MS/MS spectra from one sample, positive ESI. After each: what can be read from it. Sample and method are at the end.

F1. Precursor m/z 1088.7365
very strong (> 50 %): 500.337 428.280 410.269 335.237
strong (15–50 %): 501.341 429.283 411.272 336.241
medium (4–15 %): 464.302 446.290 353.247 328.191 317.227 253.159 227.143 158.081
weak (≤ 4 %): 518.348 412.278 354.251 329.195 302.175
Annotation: Best ion formula, uncertain: C60H102N3O14+. Another ion of the same compound would help confirm this. Estimated probability 0.76. Eluted at 625 s.
Peak formulas, by exact mass: 464.302 C26H42NO6+ | 335.237 C24H31O+ | 328.191 C20H26NO3+ | 317.227 C24H29+ | 253.159 C18H21O+ | 227.143 C16H19O+ | 158.081 C7H12NO3+

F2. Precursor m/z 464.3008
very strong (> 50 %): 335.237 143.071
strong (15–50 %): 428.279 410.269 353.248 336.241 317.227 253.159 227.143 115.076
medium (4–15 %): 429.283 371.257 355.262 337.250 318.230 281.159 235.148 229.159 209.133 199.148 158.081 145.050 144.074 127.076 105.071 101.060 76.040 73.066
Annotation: Likely formula C26H41NO6 ([M+H]+, ion C26H42NO6+). Estimated probability 0.75. Eluted at 625 s.
Possible structures for C26H41NO6 [M+H]+ (probability): 7-oxo-glycodeoxycholate, CC(CCC(=O)NCC(=O)O)C1CCC2C3C(=O)CC4CC(O)CCC4(C)C3CC(O)C12C: 0.36 | other: 0.64
Peak formulas, by exact mass: 428.279 C26H38NO4+ (2 H2O lost) | 410.269 C26H36NO3+ (3 H2O lost) | 371.257 C24H35O3+ (C2H7NO3 lost) | 353.248 C24H33O2+ | 335.237 C24H31O+ | 317.227 C24H29+ | 253.159 C18H21O+ | 235.148 C18H19+ | 229.159 C16H21O+ | 227.143 C16H19O+ | 209.133 C16H17+ | 199.148 C15H19+ | 158.081 C7H12NO3+ | 145.050 C6H9O4+ | 127.076 C7H11O2+ | 115.076 C6H11O2+ | 105.071 C8H9+ | 101.060 C5H9O2+ | 76.040 C2H6NO2+ | 73.066 C4H9O+

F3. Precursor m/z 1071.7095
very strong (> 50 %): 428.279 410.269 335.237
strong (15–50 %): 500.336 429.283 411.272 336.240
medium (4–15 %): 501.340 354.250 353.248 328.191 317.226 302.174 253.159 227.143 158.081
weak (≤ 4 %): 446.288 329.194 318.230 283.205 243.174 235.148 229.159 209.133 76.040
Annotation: Best ion formula, uncertain: C60H99N2O14+. Estimated probability 0.84. Eluted at 626 s.
Peak formulas, by exact mass: 428.279 C26H38NO4+ | 410.269 C26H36NO3+ | 353.248 C24H33O2+ | 335.237 C24H31O+ | 328.191 C20H26NO3+ | 317.226 C24H29+ | 302.174 C18H24NO3+ | 253.159 C18H21O+ | 227.143 C16H19O+ | 158.081 C7H12NO3+

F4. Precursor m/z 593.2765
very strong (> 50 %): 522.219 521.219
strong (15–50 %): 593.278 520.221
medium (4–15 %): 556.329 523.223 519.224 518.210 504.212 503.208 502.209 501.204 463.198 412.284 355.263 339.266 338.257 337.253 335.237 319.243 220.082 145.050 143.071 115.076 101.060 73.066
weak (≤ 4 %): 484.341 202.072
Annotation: By mass alone: 101.060 C5H9O2+, 73.066 C4H9O+. No formula scored well. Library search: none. Eluted at 626 s.

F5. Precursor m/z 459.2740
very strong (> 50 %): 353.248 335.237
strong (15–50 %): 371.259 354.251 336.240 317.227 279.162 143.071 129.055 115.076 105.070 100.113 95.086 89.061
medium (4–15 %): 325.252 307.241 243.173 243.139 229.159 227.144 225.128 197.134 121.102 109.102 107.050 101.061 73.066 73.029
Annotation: Best ion formula, uncertain: C27H39O6+. Estimated probability 0.81. Eluted at 627 s.
Peak formulas, by exact mass: 371.259 C24H35O3+ (C3H4O3 lost) | 353.248 C24H33O2+ | 335.237 C24H31O+ | 325.252 C23H33O+ | 317.227 C24H29+ | 279.162 C16H23O4+ | 243.139 C16H19O2+ | 229.159 C16H21O+ | 227.144 C16H19O+ | 225.128 C16H17O+ | 197.134 C15H17+ | 129.055 C6H9O3+ | 121.102 C9H13+ | 115.076 C6H11O2+ | 109.102 C8H13+ | 107.050 C7H7O+ | 105.070 C8H9+ | 101.061 C5H9O2+ | 95.086 C7H11+ | 73.066 C4H9O+ | 73.029 C3H5O2+

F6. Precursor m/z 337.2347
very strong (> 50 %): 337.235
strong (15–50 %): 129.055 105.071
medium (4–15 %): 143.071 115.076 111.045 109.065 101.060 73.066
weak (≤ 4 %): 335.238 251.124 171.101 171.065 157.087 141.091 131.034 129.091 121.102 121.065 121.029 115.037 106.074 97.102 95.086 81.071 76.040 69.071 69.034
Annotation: By mass alone: 105.071 C8H9+, 101.060 C5H9O2+, 73.066 C4H9O+. No formula scored well. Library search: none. Eluted at 627 s.

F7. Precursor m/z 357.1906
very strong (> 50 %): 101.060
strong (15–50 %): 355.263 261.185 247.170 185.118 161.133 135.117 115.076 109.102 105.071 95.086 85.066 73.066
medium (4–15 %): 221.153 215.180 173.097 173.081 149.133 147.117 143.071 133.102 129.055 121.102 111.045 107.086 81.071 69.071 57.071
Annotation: Candidate ion formulas, none certain: C18H29O7+ (95% of fragment height). Top candidate: [M+H]+ of C18H28O7. Under C18H29O7+: main product ions: 261.185 C17H25O2+, 247.170 C16H23O2+, 221.153 C14H21O2+, 215.180 C16H23+, 185.118 C10H17O3+, 173.097 C12H13O+, 173.081 C8H13O4+, 161.133 C12H17+, 149.133 C11H17+, 147.117 C11H15+, 135.117 C10H15+, 133.102 C10H13+, 129.055 C6H9O3+, 121.102 C9H13+, 115.076 C6H11O2+, 111.045 C6H7O2+, 109.102 C8H13+, 107.086 C8H11+, 105.071 C8H9+, 101.060 C5H9O2+, 95.086 C7H11+, 85.066 C5H9O+, 81.071 C6H9+, 73.066 C4H9O+, 69.071 C5H9+, 57.071 C4H9+. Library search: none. Eluted at 627 s.

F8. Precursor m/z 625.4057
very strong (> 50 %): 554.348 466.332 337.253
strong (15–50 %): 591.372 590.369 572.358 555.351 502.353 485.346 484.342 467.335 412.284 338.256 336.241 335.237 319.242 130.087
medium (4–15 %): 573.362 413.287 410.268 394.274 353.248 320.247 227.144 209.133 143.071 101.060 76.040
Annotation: Likely formula C33H53NO9 ([M+NH4]+, ion C33H57N2O9+). Estimated probability 0.74. Eluted at 628 s.
Peak formulas, by exact mass: 590.369 C33H52NO8+ (H2O + NH3 lost) | 572.358 C33H50NO7+ (2 H2O + NH3 lost) | 554.348 C33H48NO6+ (H9NO3 lost) | 502.353 C30H48NO5+ | 484.342 C30H46NO4+ | 466.332 C30H44NO3+ | 412.284 C23H40O6+• | 410.268 C23H38O6+• | 337.253 C24H33O+ | 335.237 C24H31O+ | 319.242 C24H31+ | 227.144 C16H19O+ | 209.133 C16H17+ | 130.087 C6H12NO2+ | 101.060 C5H9O2+ | 76.040 C2H6NO2+

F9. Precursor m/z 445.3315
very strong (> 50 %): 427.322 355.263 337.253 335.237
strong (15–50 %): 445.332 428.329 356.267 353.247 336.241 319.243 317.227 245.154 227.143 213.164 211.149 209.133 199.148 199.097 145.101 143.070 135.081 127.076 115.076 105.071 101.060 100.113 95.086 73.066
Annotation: Best ion formula, uncertain: C28H45O4+. Estimated probability 0.89. Eluted at 628 s.
Possible structures for C28H48O6 [M+H-2H2O]+ (probability): CCC(O)COC(=O)CCC(C)C1CCC2C3C(O)CC4CC(O)CCC4(C)C3CC(O)C12C: 0.07 | CC(O)C(C)OC(=O)CCC(C)C1CCC2C3C(O)CC4CC(O)CCC4(C)C3CC(O)C12C: 0.07 | CCC(CO)OC(=O)CCC(C)C1CCC2C3C(O)CC4CC(O)CCC4(C)C3CC(O)C12C: 0.05 | other: 0.81
Peak formulas, by exact mass: 445.332 C28H45O4+ precursor | 428.329 C28H44O3+• | 427.322 C28H43O3+ (H2O lost) | 355.263 C24H35O2+ (C4H10O2 lost) | 245.154 C16H21O2+ | 227.143 C16H19O+ | 213.164 C16H21+ | 211.149 C16H19+ | 209.133 C16H17+ | 199.148 C15H19+ | 199.097 C10H15O4+ | 145.101 C11H13+ | 135.081 C9H11O+ | 127.076 C7H11O2+ | 115.076 C6H11O2+ | 105.071 C8H9+ | 101.060 C5H9O2+ | 95.086 C7H11+ | 73.066 C4H9O+

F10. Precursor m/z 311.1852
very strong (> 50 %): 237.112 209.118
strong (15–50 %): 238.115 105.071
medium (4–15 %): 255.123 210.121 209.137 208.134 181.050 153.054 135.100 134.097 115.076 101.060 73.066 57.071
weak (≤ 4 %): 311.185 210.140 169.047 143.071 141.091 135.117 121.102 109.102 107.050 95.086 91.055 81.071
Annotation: Likely formula C17H26O5 ([M+H]+, ion C17H27O5+). Estimated probability 0.82. Eluted at 629 s.
Peak formulas, by exact mass: 311.185 C17H27O5+ precursor | 255.123 C13H19O5+ (C4H8 lost) | 237.112 C13H17O4+ (C4H10O lost) | 209.118 C12H17O3+ | 181.050 C9H9O4+ | 115.076 C6H11O2+ | 105.071 C8H9+ | 101.060 C5H9O2+ | 73.066 C4H9O+ | 57.071 C4H9+

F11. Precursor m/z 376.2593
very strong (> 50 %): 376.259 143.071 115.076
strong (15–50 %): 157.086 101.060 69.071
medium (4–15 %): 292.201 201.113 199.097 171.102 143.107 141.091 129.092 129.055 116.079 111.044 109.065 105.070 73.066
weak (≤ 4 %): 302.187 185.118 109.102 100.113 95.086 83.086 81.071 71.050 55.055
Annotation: Likely formula C21H33N3O3 ([M+H]+, ion C21H34N3O3+). This scan alone may not settle the call. Estimated probability 0.74. Eluted at 629 s.
Possible structures for C21H33N3O3 [M+H]+ (probability): CC(C)(C)C(=O)Nc1cc(NC(=O)C(C)(C)C)cc(NC(=O)C(C)(C)C)c1: 0.14 | other: 0.86
Peak formulas, by exact mass: 376.259 C21H34N3O3+ precursor | 292.201 C16H26N3O2+ (C5H8O lost) | 171.102 C9H15O3+ | 157.086 C8H13O3+ | 143.107 C8H15O2+ | 141.091 C8H13O2+ | 129.092 C7H13O2+ | 129.055 C6H9O3+ | 115.076 C6H11O2+ | 111.044 C6H7O2+ | 109.065 C7H9O+ | 105.070 C8H9+ | 101.060 C5H9O2+ | 73.066 C4H9O+ | 69.071 C5H9+

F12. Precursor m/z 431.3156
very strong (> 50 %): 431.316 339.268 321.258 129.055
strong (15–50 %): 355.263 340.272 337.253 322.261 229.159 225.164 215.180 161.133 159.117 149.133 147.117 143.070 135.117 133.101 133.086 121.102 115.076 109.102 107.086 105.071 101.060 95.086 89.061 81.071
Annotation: Best ion formula, uncertain: C27H43O4+. Likely class: Steroids and steroid derivatives. Estimated probability 0.84. Eluted at 629 s.
Peak formulas, by exact mass: 431.316 C27H43O4+ precursor | 355.263 C24H35O2+ (C3H8O2 lost) | 339.268 C24H35O+ (C3H8O3 lost) | 337.253 C24H33O+ (C3H10O3 lost) | 321.258 C24H33+ | 229.159 C16H21O+ | 225.164 C17H21+ | 215.180 C16H23+ | 161.133 C12H17+ | 159.117 C12H15+ | 149.133 C11H17+ | 147.117 C11H15+ | 135.117 C10H15+ | 133.101 C10H13+ | 129.055 C6H9O3+ | 121.102 C9H13+ | 115.076 C6H11O2+ | 109.102 C8H13+ | 107.086 C8H11+ | 105.071 C8H9+ | 101.060 C5H9O2+ | 95.086 C7H11+ | 81.071 C6H9+

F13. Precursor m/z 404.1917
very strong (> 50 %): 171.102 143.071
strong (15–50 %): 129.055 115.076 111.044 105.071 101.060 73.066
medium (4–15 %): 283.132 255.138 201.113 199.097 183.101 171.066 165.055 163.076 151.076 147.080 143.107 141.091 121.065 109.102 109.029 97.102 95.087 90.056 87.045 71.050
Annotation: Candidate ion formulas, none certain: C18H30NO9+ (96% of fragment height). Under C18H30NO9+: fragment formulas: 255.138 C17H19O2+, 201.113 C10H17O4+, 199.097 C10H15O4+, 183.101 C10H15O3+, 171.102 C9H15O3+, 171.066 C8H11O4+, 165.055 C9H9O3+, 163.076 C10H11O2+, 151.076 C9H11O2+, 147.080 C10H11O+, 143.107 C8H15O2+, 141.091 C8H13O2+, 129.055 C6H9O3+, 121.065 C8H9O+, 115.076 C6H11O2+, 111.044 C6H7O2+, 109.102 C8H13+, 109.029 C6H5O2+, 105.071 C8H9+, 101.060 C5H9O2+, 97.102 C7H13+, 95.087 C7H11+, 87.045 C4H7O2+, 73.066 C4H9O+, 71.050 C4H7O+. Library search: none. Eluted at 630 s.

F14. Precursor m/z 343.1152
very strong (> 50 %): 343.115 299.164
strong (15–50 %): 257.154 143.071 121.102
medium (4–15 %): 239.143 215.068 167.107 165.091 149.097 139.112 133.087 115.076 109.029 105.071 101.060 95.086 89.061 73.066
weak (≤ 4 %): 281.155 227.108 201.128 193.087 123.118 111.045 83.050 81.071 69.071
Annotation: The ion is C17H20NaO6+. Another ion of the same compound would help confirm this. Eluted at 630 s.

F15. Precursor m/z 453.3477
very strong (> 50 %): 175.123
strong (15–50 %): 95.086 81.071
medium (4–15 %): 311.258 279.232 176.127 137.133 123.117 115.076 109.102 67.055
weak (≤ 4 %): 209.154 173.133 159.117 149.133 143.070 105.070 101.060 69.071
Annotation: Best ion formula, uncertain: C29H45N2O2+. Estimated probability 0.82. Eluted at 631 s.
Peak formulas, by exact mass: 279.232 C18H31O2+ | 175.123 C11H15N2+ | 137.133 C10H17+ | 123.117 C9H15+ | 115.076 C6H11O2+ | 109.102 C8H13+ | 95.086 C7H11+ | 81.071 C6H9+ | 67.055 C5H7+

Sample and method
Species: Fusarium fujikuroi
Mass spectrometer: Q Exactive
Treatment: conditioned medium of R. solanacearum ΔrmyA mutant (no ralsolamycin)
Material: culture extract
Medium: high-nitrogen ICI medium (60 mM NH4NO3)
Project: Fusarium
Accession: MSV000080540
